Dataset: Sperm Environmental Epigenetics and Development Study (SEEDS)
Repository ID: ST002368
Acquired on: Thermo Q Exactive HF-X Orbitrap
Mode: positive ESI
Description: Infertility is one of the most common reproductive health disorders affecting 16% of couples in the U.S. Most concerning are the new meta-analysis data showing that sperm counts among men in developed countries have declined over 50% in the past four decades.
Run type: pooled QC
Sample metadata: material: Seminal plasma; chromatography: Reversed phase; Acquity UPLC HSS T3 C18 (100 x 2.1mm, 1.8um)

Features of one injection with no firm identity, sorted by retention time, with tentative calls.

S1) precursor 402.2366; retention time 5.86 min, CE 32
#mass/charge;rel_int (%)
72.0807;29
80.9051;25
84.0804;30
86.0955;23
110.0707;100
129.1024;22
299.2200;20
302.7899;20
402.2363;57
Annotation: By mass alone: 129.1024 C6H13N2O+, 84.0804 C5H10N+, 72.0807 C4H10N+. Possible markers: 84.0804 (lysine or pipecolate immonium). Formula candidates: C20H33N3NaO4+ (score 0.08, explains 68%).

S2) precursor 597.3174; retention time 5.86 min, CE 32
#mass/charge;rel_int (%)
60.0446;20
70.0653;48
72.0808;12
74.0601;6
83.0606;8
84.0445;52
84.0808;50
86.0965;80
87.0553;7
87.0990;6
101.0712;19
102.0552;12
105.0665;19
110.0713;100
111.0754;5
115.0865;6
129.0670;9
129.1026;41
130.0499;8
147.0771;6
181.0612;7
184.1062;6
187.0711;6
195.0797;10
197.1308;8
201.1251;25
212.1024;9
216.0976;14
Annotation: By mass alone: 110.0713 C5H8N3+, 86.0965 C5H12N+, 84.0445 C4H6NO+. Possible markers: 110.0713 (histidine immonium), 86.0965 (leucine or isoleucine immonium), 84.0445 (glutamate or glutamine fragment).

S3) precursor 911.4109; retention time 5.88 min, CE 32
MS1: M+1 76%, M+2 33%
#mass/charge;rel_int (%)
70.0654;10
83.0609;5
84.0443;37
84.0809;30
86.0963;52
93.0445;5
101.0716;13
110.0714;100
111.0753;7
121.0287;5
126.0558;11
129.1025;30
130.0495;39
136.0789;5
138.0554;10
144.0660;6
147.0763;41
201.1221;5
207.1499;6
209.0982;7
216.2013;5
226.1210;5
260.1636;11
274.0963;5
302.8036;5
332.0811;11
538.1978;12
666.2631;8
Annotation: By mass alone: 147.0763 C5H11N2O3+, 110.0714 C5H8N3+, 86.0963 C5H12N+. Possible markers: 110.0714 (histidine immonium), 86.0963 (leucine or isoleucine immonium).
